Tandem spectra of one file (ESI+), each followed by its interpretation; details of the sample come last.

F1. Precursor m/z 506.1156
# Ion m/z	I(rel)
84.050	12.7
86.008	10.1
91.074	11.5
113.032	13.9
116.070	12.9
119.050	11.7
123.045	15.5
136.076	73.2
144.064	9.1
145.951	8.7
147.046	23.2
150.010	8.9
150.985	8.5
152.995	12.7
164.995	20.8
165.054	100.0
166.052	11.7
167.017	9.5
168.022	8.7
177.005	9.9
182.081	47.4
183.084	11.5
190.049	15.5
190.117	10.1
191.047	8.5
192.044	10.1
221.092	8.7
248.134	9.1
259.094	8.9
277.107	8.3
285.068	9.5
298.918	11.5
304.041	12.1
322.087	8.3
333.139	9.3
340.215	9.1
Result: By mass alone: 136.076 C8H10NO+, 123.045 C7H7O2+, 116.070 C5H10NO2+. No formula scored well. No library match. Retention 0.6 min.

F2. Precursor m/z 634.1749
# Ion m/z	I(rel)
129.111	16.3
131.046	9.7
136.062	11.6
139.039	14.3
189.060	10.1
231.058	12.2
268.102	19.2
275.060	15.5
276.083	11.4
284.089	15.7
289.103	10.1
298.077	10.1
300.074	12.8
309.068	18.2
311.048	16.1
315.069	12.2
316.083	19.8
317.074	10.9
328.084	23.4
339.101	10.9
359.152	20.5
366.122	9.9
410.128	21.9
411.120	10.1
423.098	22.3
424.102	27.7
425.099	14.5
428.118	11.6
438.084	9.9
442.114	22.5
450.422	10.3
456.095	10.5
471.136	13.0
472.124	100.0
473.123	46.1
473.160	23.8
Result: Precursor loses C6H10O5 to 472.124. By mass alone: 139.039 C7H7O3+. No formula scored well. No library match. Retention 1.1 min.

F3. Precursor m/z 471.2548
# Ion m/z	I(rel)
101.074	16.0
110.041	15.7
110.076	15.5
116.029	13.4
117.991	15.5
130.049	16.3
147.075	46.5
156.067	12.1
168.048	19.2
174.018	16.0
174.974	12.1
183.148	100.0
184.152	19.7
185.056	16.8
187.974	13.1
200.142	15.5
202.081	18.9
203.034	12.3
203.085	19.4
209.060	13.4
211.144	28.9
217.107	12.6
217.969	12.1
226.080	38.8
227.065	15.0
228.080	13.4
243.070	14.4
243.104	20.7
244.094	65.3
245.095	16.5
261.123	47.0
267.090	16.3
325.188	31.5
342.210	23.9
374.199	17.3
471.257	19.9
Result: Precursor loses C5H7NO3 to 342.210. By mass alone: 147.075 C5H11N2O3+, 130.049 C5H8NO3+. No formula scored well. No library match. Retention 1.6 min.

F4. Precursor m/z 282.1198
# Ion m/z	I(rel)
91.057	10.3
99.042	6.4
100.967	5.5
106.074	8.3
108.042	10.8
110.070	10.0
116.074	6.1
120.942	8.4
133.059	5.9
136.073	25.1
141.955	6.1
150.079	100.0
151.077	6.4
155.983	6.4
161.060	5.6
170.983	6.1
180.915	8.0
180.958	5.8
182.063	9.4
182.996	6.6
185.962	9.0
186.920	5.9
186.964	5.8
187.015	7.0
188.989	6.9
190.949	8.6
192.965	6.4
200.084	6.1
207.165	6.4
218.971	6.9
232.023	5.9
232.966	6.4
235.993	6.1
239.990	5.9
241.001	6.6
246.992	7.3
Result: Best ion formula, uncertain: C11H16N5O4+. Estimated probability 0.73. Retention 2.8 min.
Peaks:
  m/z 150.079 C8H10N2O+•

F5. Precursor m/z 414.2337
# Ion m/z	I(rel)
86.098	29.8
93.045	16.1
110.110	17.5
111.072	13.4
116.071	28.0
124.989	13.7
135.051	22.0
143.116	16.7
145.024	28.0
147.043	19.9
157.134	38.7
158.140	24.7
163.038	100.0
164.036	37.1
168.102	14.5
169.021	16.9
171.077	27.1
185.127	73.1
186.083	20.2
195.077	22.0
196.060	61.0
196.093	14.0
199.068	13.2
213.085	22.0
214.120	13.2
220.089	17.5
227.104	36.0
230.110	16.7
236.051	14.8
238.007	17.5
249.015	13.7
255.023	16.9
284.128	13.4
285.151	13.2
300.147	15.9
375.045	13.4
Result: Likely formula C18H31N5O6 ([M+H]+, ion C18H32N5O6+). Likely class: Polypeptides. This scan alone may not settle the call. Estimated probability 0.92. Retention 3.7 min.
Peaks:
  m/z 93.045 C5H5N2+
  m/z 116.071 C5H10NO2+
  m/z 145.024 C4H5N2O4+
  m/z 147.043 C9H7O2+
  m/z 157.134 C8H17N2O+
  m/z 158.140 C6H16N5+
  m/z 163.038 C9H7O3+
  m/z 168.102 C9H14NO2+
  m/z 171.077 C7H11N2O3+
  m/z 195.077 C9H11N2O3+
  m/z 196.060 C9H10NO4+
  m/z 196.093 C5H14N3O5+
  m/z 227.104 C10H15N2O4+ (C8H17N3O2 lost)
Structure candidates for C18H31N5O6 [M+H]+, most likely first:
  6% CC(C)CC(N)C(=O)NC(C)C(=O)NC(CC(N)=O)C(=O)N1CCCC1C(=O)O (in silico)
  4% CCC(C)C(N)C(=O)NC(C)C(=O)NC(CC(N)=O)C(=O)N1CCCC1C(=O)O (in silico)
  90% none of these

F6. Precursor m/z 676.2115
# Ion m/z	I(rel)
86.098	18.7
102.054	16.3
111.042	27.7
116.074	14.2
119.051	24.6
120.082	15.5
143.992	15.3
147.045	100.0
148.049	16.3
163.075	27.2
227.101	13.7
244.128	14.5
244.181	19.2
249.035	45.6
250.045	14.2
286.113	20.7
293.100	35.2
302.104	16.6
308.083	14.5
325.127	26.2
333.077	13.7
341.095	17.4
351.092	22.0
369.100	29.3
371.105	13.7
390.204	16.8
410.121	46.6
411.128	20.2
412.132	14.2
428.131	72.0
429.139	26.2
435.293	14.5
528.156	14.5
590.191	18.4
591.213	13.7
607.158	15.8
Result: By mass alone: 120.082 C8H10N+, 102.054 C4H8NO2+. No formula scored well. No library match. Retention 4.3 min.

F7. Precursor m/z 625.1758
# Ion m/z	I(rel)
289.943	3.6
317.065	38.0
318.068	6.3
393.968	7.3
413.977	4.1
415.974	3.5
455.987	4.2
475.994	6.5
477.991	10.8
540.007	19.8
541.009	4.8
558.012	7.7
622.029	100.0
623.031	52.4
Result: The ion is C28H33O16+. Much of the strong signal is not assigned to this ion. Retention 4.4 min.

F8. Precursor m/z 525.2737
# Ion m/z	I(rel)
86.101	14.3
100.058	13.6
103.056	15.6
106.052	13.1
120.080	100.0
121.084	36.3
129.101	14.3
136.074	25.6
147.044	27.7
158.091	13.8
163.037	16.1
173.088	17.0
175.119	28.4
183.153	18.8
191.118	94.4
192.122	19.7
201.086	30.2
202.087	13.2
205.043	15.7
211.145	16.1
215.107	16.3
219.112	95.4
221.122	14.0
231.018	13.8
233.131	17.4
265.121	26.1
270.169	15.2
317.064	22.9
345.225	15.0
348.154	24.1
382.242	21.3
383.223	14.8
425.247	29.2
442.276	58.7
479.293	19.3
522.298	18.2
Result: By mass alone: 120.080 C8H10N+. No formula scored well. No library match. Retention 4.8 min.

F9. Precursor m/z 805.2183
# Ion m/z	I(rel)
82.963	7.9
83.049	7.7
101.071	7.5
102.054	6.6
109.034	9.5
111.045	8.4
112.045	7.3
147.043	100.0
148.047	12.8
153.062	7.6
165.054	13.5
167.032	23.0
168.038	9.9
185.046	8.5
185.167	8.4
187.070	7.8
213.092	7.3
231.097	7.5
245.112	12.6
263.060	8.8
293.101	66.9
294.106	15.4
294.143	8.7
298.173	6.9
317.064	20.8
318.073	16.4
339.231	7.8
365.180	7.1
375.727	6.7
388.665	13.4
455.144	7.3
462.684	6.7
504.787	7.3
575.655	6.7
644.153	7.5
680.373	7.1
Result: By mass alone: 111.045 C6H7O2+, 102.054 C4H8NO2+, 101.071 C4H9N2O+. No formula scored well. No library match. Retention 5.2 min.

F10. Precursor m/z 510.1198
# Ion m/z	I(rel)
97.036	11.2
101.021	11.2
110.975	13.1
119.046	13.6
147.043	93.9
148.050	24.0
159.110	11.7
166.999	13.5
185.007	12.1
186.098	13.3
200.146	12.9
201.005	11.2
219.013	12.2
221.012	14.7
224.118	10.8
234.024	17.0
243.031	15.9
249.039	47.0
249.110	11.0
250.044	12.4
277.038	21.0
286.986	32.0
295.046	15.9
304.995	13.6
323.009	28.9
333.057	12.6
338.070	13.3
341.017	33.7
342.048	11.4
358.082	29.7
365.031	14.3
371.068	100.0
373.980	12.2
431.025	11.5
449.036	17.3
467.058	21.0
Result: Ranked ion formulas (unconfirmed): C24H25NNaO8S+, score 0.10. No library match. Retention 5.3 min.

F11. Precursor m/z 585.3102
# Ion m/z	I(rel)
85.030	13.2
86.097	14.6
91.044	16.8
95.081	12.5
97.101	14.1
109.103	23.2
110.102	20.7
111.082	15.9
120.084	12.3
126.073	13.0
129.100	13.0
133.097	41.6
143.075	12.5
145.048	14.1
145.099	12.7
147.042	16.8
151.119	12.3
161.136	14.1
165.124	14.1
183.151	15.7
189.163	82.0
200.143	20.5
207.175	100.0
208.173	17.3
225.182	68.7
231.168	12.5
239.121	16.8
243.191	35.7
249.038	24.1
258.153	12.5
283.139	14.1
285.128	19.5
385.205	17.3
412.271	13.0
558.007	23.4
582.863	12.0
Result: By mass alone: 97.101 C7H13+, 86.097 C5H12N+. No formula scored well. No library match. Retention 5.4 min.

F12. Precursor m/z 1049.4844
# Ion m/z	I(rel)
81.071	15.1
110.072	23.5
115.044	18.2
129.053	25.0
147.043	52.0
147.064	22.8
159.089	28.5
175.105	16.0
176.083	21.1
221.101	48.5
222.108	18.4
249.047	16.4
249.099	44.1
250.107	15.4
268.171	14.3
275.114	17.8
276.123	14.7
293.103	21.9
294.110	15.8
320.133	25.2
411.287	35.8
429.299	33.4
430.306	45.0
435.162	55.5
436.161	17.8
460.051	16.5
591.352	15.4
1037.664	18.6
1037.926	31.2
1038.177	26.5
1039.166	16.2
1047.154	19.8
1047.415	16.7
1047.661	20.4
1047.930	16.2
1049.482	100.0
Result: By mass alone: 81.071 C6H9+. No formula scored well. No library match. Retention 5.5 min.

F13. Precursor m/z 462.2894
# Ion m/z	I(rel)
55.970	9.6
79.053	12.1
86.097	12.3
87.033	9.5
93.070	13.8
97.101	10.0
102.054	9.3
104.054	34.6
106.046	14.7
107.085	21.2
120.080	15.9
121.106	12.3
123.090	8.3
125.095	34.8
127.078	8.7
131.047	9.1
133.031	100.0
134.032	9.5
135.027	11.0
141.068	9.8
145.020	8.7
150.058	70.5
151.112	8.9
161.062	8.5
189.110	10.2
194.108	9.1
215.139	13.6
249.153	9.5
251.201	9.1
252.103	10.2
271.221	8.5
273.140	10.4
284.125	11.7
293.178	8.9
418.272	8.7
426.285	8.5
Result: Best ion formula, uncertain: C23H44NO6S+. This scan alone may not settle the call. Estimated probability 0.75. Retention 5.6 min.
Peaks:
  m/z 79.053 C6H7+
  m/z 86.097 C5H12N+
  m/z 93.070 C7H9+
  m/z 97.101 C7H13+
  m/z 104.054 C4H10NS+
  m/z 107.085 C8H11+
  m/z 120.080 C8H10N+
  m/z 125.095 C8H13O+
  m/z 133.031 C5H9O2S+
  m/z 135.027 C8H7S+
  m/z 150.058 C5H12NO2S+
  m/z 151.112 C10H15O+
  m/z 161.062 C7H13O2S+
  m/z 251.201 C16H27O2+
  m/z 293.178 C14H29O4S+ (C9H15NO2 lost)

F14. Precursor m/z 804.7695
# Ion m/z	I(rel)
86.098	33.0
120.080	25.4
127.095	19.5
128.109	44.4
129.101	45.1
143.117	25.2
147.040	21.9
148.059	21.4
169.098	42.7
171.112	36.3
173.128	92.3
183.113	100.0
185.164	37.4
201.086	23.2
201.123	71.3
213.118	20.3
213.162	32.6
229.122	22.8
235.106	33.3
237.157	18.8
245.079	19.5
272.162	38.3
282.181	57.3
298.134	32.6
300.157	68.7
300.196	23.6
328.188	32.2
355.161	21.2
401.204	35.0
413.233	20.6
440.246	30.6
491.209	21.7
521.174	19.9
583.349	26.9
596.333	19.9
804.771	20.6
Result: By mass alone: 120.080 C8H10N+. No formula scored well. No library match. Retention 5.6 min.

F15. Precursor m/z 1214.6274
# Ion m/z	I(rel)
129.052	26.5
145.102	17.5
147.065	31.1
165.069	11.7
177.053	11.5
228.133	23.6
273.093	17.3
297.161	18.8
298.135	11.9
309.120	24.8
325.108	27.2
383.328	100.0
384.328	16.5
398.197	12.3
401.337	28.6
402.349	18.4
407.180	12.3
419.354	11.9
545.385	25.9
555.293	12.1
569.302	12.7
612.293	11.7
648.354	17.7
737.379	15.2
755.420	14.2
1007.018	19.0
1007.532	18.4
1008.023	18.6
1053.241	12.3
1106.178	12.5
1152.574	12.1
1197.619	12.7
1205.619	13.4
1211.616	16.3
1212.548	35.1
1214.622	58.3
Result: Best ion formula, uncertain: C57H97O27+. The selected precursor is its M+1 isotope peak. Retention 5.7 min.

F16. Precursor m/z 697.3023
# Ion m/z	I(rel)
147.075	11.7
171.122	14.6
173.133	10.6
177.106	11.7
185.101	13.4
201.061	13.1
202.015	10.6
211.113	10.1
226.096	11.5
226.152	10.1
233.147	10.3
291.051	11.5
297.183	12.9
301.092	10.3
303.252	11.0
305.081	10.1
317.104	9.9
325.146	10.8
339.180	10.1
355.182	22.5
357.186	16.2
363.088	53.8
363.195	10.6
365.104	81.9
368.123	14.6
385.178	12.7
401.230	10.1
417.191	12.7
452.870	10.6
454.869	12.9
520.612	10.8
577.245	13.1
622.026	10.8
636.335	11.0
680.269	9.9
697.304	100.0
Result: Likely formula C32H50O15 ([M+Na]+, ion C32H50NaO15+). This ion alone may not settle the call. Estimated probability 0.86. Retention 6.0 min.
Peaks:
  m/z 173.133 C13H17+
  m/z 201.061 C5H13O8+
  m/z 211.113 C15H15O+
  m/z 226.096 C13H15NaO2+•
  m/z 291.051 C14H11O7+
  m/z 301.092 C13H17O8+
  m/z 303.252 C17H35O4+
  m/z 305.081 C19H13O4+
  m/z 339.180 C18H27O6+
  m/z 363.195 C24H27O3+
  m/z 365.104 C12H22NaO11+
  m/z 417.191 C23H29O7+
  m/z 697.304 C32H50NaO15+ (precursor)

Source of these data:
Sample origin: Solanum tuberosum
Acquired on: maXis Impact
This injection: flesh color: Purple; material: potato tuber; method: C18 reversed-phase, positive polarity, maXis Impact; strain: All Blue; treatment: raw (unprocessed)
Study: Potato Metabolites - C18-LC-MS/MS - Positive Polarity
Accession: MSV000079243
